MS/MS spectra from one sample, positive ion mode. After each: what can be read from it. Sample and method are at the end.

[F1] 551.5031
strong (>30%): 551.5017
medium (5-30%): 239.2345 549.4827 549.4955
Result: Ion formula probably C35H67O4+.

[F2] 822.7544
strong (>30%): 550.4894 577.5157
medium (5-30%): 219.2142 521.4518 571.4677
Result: The ion is C51H100NO6+. Some main peaks are unassigned, so the spectrum may be mixed.

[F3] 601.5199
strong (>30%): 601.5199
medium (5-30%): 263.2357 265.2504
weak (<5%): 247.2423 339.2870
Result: Ion formula probably C39H69O4+.
